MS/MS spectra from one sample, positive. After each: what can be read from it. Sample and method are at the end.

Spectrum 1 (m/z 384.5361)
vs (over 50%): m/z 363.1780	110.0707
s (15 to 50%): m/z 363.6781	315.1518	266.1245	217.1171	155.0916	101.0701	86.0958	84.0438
Low-mass fragments fit 101.0701 C4H9N2O+, 86.0958 C5H12N+, 84.0438 C4H6NO+. Commonly read as 86.0958 (leucine or isoleucine immonium), 84.0438 (glutamate or glutamine fragment), though other structures fit. tR 1.1 min.

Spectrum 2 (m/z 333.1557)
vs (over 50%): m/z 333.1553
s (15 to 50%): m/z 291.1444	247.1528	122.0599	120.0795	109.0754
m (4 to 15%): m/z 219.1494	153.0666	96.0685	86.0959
Best ion formula, uncertain: C16H21N4O4+. A better scan would help confirm this. tR 1.1 min.

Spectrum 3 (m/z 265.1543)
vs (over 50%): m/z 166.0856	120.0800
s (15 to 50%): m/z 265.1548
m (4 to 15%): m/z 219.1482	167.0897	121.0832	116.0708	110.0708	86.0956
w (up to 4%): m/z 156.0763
Peaks explained: 219.1482 C13H19N2O+, 166.0856 C9H12NO2+, 116.0708 C5H10NO2+, 86.0956 C5H12N+. [M+H]+ of C14H20N2O3; a weak lead is 2-(5-aminopentanoylamino)-3-phenylpropanoic acid, NCCCCC(=O)NC(Cc1ccccc1)C(=O)O or something close to it. Class: Carboxylic acids and derivatives. tR 1.2 min.
Candidates for C14H20N2O3 [M+H]+, with the chance of each: 2-(5-aminopentanoylamino)-3-phenylpropanoic acid, NCCCCC(=O)NC(Cc1ccccc1)C(=O)O 0.24 | 2-(4-aminopentanoylamino)-3-phenylpropanoic acid, CC(N)CCC(=O)NC(Cc1ccccc1)C(=O)O 0.11 | 2-[(4-amino-2-methylbutanoyl)amino]-3-phenylpropanoic acid, CC(CCN)C(=O)NC(Cc1ccccc1)C(=O)O 0.04 | not listed 0.61

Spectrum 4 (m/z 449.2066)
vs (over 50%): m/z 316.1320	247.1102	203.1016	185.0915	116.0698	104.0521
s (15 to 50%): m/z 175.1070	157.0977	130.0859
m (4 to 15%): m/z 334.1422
Peaks explained: 316.1320 C13H22N3O4S+, 247.1102 C10H19N2O3S+, 203.1016 C8H15N2O4+, 185.0915 C8H13N2O3+, 116.0698 C5H10NO2+, 104.0521 C4H10NS+. [M+H]+ of C18H32N4O7S; a weak lead is CSCCC(NC(=O)C(NC(=O)C(N)C(C)O)C(C)O)C(=O)N1CCCC1C(=O)O or something close to it. Class: Carboxylic acids and derivatives. tR 1.0 min.
Candidates for C18H32N4O7S [M+H]+, with the chance of each: CSCCC(NC(=O)C(NC(=O)C(N)C(C)O)C(C)O)C(=O)N1CCCC1C(=O)O 0.53 | not listed 0.47

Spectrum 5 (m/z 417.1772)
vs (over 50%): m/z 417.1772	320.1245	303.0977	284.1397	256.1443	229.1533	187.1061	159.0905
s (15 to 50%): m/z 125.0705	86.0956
[M+H]+ of C20H24N4O6; a weak lead is O=C(O)CC(NC(=O)C(Cc1c[nH]c2ccccc12)NC(=O)C1CCCN1)C(=O)O or something close to it. tR 1.1 min.
Candidates for C20H24N4O6 [M+H]+, with the chance of each: O=C(O)CC(NC(=O)C(Cc1c[nH]c2ccccc12)NC(=O)C1CCCN1)C(=O)O 0.64 | not listed 0.36

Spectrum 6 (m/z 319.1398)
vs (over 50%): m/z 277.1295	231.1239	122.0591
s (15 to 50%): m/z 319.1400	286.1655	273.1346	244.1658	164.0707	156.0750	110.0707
Assigned ions: 164.0707 C9H10NO2+, 122.0591 C7H8NO+, 110.0707 C5H8N3+. Likely formula C15H18N4O4 ([M+H]+, ion C15H19N4O4+). Class: Carboxylic acids and derivatives. tR 1.0 min.
Candidates for C15H18N4O4 [M+H]+, with the chance of each: CC(=O)c1cccn1CCC(=O)NC(Cc1cnc[nH]1)C(=O)O (in silico) 0.17 | not listed 0.83

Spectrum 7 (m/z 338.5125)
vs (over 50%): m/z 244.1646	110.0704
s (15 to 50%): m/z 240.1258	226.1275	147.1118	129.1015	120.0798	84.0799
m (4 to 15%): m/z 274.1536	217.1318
Low-mass fragments fit 84.0799 C5H10N+. Commonly read as 84.0799 (lysine or pipecolate immonium), though other structures fit. tR 1.1 min.

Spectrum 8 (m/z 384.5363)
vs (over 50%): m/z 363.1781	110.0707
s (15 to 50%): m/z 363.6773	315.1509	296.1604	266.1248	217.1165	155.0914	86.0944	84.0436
Low-mass fragments fit 84.0436 C4H6NO+. Commonly read as 84.0436 (glutamate or glutamine fragment), though other structures fit. tR 1.1 min.

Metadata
Organism listed for the study: Homo sapiens
Acquired on: maXis
This injection: material: culture supernatant; extract: SPE, 100% methanol elution; medium: reinforced clostridial medium; setting: aerobic; method: C18 reverse phase, positive ESI, maXis Impact HD; strain: Streptococcus sp. ACS2
Dataset: HMP cultures full set
